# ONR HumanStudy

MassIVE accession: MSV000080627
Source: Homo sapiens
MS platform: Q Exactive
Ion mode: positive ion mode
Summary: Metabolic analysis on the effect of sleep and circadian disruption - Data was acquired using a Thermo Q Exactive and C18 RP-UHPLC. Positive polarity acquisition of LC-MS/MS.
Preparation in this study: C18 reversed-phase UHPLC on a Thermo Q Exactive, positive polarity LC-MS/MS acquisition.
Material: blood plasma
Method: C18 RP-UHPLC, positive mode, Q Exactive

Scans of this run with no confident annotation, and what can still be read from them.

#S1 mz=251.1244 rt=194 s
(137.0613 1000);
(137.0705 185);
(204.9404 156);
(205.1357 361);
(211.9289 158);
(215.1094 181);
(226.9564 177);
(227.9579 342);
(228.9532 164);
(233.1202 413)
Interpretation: No confident formula. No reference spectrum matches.

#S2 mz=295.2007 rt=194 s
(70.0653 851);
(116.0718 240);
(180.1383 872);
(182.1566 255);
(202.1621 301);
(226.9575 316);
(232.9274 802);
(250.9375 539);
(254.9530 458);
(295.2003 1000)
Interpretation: By mass alone: 70.0653 C4H8N+. Possible markers: 70.0653 (proline immonium). No confident formula. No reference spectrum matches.

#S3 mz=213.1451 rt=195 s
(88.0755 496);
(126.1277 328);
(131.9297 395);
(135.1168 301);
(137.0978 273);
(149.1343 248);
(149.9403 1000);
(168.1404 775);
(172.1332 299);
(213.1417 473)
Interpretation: No confident formula. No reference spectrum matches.

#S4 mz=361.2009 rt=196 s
(57.0706 84) [C4H9+];
(81.0704 82) [C6H9+];
(97.0652 90) [C6H9O+];
(107.0860 113) [C8H11+];
(121.0646 436) [C8H9O+];
(145.1017 130) [C11H13+];
(163.1119 597) [C11H15O+];
(267.1771 227);
(327.1978 100);
(361.2004 1000) [C21H29O5+ precursor]
Interpretation: [M+H]+ of C21H28O5; best candidate, uncertain: Cortisone, CC12CCC(=O)C=C1CCC1C2C(=O)CC2(C)C1CCC2(O)C(=O)CO. Estimated probability 0.53.
Possible structures for C21H28O5 [M+H]+ (probability): Cortisone, CC12CCC(=O)C=C1CCC1C2C(=O)CC2(C)C1CCC2(O)C(=O)CO, p=53%; aldosterone hemiacetal, CC12CCC(=O)C=C1CCC1C2C2CC3(C(O)O2)C(C(=O)CO)CCC13, p=7%; Cinerin ii, CC=CCC1=C(C)C(OC(=O)C2C(C=C(C)C(=O)OC)C2(C)C)CC1=O, p=4%; CC12CCC(=O)C=C1CCC1C2C(=O)CC2(CO)C(C(=O)CO)CCC12 (in silico), p=3%; none of these, p=33%

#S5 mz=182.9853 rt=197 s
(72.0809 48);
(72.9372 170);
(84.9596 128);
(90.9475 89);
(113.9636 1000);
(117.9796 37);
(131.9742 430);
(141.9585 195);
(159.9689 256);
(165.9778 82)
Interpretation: Likely inorganic or metal-containing ion. Estimated probability 0.80.

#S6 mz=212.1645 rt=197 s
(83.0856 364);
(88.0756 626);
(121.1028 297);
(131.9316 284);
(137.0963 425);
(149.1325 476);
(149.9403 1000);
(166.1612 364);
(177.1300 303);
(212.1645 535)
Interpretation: Composition C12H22NO2+; not identified further. This scan alone may not settle the call.

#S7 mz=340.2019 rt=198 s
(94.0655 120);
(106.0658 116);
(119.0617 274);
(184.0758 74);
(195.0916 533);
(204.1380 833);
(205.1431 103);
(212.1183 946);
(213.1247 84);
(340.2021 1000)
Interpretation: Ranked ion formulas (unconfirmed): C20H26N3O2+, score 0.84. If right, neutral C20H25N3O2, [M+H]+. If C20H26N3O2+: main product ions: 212.1183 C13H14N3+, 204.1380 C13H18NO+, 195.0916 C13H11N2+, 184.0758 C12H10NO+, 106.0658 C7H8N+, 94.0655 C6H8N+. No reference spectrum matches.

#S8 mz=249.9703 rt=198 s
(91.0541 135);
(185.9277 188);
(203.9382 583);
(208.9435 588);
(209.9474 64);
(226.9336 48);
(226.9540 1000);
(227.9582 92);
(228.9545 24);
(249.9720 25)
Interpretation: Likely inorganic or metal-containing ion. Estimated probability 0.80.

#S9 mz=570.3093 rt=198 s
(70.0654 502) [C4H8N+];
(161.1323 638) [C12H17+];
(255.2143 504) [C16H31S+];
(353.1787 552) [C19H29O4S+];
(394.3176 304);
(412.3202 881) [C27H42NO2+];
(413.3293 347);
(430.3392 390);
(510.2892 1000) [C27H44NO6S+];
(570.3120 863) [C29H48NO8S+ precursor]
Interpretation: C29H48NO8S+; most likely C29H47NO8S as [M+H]+. No structure assigned. Likely class: Steroids and steroid derivatives. Estimated probability 0.85.

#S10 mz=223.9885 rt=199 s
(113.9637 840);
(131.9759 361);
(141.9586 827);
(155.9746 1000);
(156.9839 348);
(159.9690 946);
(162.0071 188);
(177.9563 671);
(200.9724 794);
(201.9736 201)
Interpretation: Likely inorganic or metal-containing ion. Estimated probability 0.80.

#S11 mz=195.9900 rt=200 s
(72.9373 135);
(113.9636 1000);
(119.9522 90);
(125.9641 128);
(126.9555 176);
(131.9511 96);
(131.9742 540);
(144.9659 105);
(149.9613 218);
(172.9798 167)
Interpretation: Likely inorganic or metal-containing ion. Estimated probability 0.80.

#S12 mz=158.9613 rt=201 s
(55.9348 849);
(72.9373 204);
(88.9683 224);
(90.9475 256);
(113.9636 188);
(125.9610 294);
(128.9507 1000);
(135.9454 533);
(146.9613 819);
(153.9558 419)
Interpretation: Likely inorganic or metal-containing ion. Estimated probability 0.80.

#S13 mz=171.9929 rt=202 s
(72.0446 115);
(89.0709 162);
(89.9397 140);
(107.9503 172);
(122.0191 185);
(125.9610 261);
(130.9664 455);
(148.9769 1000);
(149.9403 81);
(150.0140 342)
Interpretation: Likely inorganic or metal-containing ion. Estimated probability 0.80.

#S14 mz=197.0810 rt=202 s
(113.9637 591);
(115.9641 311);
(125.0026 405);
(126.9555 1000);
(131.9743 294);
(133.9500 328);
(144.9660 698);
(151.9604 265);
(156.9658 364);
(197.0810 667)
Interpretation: Probably not a sample metabolite as such: calcium adduct ion, CaC5H16N3ONa+. Estimated probability 0.65.

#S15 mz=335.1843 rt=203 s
(81.0704 50) [C6H9+];
(93.0705 32);
(95.0862 46) [C7H11+];
(97.0655 33);
(123.1182 152);
(130.1383 30);
(197.0807 1000) [C10H13O4+];
(198.0856 96);
(280.9220 36);
(335.1884 146)
Interpretation: Best ion formula, uncertain: C17H28NaO5+. This scan alone may not settle the call. Estimated probability 0.79.

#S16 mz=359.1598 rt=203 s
(130.0667 247);
(146.0605 353) [C9H8NO+];
(159.0927 72) [C10H11N2+];
(188.0705 1000) [C11H10NO2+];
(189.0761 79);
(202.1090 57);
(205.0990 51);
(263.1658 50);
(295.1471 185);
(341.1544 59)
Interpretation: C19H23N2O5+; most likely C19H22N2O5 as [M+H]+. No structure assigned. Likely class: Carboxylic acids and derivatives. Estimated probability 0.82.
Possible structures for C19H22N2O5 [M+H]+ (probability): O=C(O)C(Cc1c[nH]c2ccccc12)NC(=O)C1CCCCC1C(=O)O (in silico), p=9%; none of these, p=91%

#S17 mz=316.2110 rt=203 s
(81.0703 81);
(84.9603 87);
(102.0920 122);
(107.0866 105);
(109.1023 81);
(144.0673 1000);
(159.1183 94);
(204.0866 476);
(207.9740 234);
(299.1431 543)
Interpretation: Best ion formula, uncertain: C16H30NO5+. Some main peaks are unassigned, so the spectrum may be mixed.

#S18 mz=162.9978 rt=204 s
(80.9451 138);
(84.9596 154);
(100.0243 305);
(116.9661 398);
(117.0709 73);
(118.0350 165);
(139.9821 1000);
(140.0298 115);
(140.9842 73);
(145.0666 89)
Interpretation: Likely inorganic or metal-containing ion. This scan alone may not settle the call. Estimated probability 0.78.

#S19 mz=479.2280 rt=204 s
(126.0230 45);
(141.0186 139) [C6H5O4+];
(191.1072 226) [C12H15O2+];
(205.1249 117);
(243.1413 88);
(285.1841 1000) [C19H25O2+];
(286.1881 227);
(303.1986 80);
(304.1972 89);
(461.2255 96)
Interpretation: Best ion formula, uncertain: C25H35O9+. This scan alone may not settle the call. Estimated probability 0.89.

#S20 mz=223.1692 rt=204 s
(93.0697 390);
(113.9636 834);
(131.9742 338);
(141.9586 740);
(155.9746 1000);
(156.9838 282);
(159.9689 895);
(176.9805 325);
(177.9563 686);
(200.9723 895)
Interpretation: Best ion formula, uncertain: C14H23O2+. Some main peaks are unassigned, so the spectrum may be mixed.

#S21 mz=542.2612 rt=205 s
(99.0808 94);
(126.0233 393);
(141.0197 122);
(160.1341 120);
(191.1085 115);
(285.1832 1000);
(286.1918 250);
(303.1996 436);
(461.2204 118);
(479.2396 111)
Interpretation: By mass alone: 160.1341 C8H18NO2+, 99.0808 C6H11O+. No confident formula. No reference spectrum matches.

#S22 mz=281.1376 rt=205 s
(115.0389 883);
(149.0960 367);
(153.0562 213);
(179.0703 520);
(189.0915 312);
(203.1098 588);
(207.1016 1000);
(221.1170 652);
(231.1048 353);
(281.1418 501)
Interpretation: Mass differences fit C2H4O2 to 221.1170, C5H8O4 to 149.0960. Ranked ion formulas (unconfirmed): C15H21O5+, score 0.90. If right, neutral C15H20O5, [M+H]+. If C15H21O5+: peaks explained: 221.1170 C13H17O3+, 207.1016 C12H15O3+, 189.0915 C12H13O2+, 179.0703 C10H11O3+, 149.0960 C10H13O+, 115.0389 C5H7O3+. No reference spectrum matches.

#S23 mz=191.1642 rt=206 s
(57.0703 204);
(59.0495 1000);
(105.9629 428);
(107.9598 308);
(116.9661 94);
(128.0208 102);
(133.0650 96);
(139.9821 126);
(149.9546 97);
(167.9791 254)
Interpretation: Best ion formula, uncertain: C10H23O3+. Some main peaks are unassigned, so the spectrum may be mixed.

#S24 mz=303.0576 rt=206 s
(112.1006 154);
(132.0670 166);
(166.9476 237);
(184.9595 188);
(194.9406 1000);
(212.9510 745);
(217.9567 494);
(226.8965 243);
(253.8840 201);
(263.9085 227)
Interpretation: Likely inorganic or metal-containing ion. Estimated probability 0.80.

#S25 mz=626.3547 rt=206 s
(76.0400 305) [C2H6NO2+];
(81.0703 76) [C6H9+];
(147.1182 101);
(158.0821 95) [C7H12NO3+];
(161.1341 87);
(201.1651 81);
(321.2616 126) [C17H37O5+];
(339.2740 224);
(414.3004 1000) [C26H40NO3+];
(415.3106 254) [C26H41NO3+•]
Interpretation: [M+H]+ of C32H51NO11; a weak lead is Glycochenodeoxycholic acid 3-glucuronide, CC(CCC(=O)NCC(=O)O)C1CCC2C3C(O)CC4CC(OC5OC(C(=O)O)C(O)C(O)C5O)CCC4(C)C3CCC12C or something close to it. Likely class: Steroids and steroid derivatives. Estimated probability 0.51.
Possible structures for C32H51NO11 [M+H]+ (probability): Glycochenodeoxycholic acid 3-glucuronide, CC(CCC(=O)NCC(=O)O)C1CCC2C3C(O)CC4CC(OC5OC(C(=O)O)C(O)C(O)C5O)CCC4(C)C3CCC12C, p=17%; CC(CCC(=O)NCC(=O)O)C1CCC2C3CCC4CC(OC5OC(C(=O)O)C(O)C(O)C5O)CCC4(C)C3CC(O)C12C (in silico), p=4%; none of these, p=79%

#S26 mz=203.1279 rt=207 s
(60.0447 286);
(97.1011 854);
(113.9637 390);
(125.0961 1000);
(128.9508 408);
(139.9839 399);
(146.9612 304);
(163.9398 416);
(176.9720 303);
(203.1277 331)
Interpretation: [M+H]+ of C10H18O4; a weak lead is Sebacic acid, O=C(O)CCCCCCCCC(=O)O or something close to it. Some main peaks are unassigned, so the spectrum may be mixed.

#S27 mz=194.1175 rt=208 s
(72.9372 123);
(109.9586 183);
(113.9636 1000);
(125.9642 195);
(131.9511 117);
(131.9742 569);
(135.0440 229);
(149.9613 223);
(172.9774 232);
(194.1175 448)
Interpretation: Best ion formula, uncertain: C11H16NO2+. Some main peaks are unassigned, so the spectrum may be mixed.

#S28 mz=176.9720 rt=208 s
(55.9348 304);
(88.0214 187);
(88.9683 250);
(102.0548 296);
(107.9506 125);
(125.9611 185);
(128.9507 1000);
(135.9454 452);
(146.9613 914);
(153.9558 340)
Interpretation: Likely inorganic or metal-containing ion. Estimated probability 0.80.

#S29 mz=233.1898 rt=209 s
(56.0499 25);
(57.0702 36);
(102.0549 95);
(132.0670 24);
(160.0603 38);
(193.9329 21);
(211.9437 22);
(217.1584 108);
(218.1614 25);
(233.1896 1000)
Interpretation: Best ion formula, uncertain: C16H25O+. The call may need more than this one scan.

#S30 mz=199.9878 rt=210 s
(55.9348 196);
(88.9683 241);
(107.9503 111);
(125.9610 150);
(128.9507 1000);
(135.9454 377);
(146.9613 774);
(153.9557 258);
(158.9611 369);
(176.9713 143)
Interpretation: Likely inorganic or metal-containing ion. Estimated probability 0.80.

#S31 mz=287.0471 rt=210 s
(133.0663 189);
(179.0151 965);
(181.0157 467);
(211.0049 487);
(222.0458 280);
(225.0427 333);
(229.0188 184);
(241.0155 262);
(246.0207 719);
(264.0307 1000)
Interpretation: Probably not a sample metabolite as such: iron adduct ion, FeC13H15N2O2+. Estimated probability 0.63.

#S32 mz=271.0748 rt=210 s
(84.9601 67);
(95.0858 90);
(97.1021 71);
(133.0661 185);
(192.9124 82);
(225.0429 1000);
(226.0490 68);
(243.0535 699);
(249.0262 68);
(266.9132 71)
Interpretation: Likely siloxane background ion. Estimated probability 0.95.

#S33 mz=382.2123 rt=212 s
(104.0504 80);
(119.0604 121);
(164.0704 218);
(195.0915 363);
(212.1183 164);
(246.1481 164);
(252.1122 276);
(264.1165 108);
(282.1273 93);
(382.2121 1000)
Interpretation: Ranked ion formulas (unconfirmed): C22H28N3O3+, score 0.61. If right, neutral C22H27N3O3, [M+H]+. If C22H28N3O3+: assigned ions: 282.1273 C21H16N+, 252.1122 C15H14N3O+, 246.1481 C15H20NO2+, 212.1183 C13H14N3+, 195.0915 C13H11N2+, 164.0704 C9H10NO2+, 119.0604 C7H7N2+, 104.0504 C7H6N+. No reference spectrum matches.

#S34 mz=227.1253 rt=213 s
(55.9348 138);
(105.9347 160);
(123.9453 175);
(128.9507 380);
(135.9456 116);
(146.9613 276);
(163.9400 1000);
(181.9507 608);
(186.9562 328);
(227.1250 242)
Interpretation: Likely inorganic or metal-containing ion. Estimated probability 0.80.
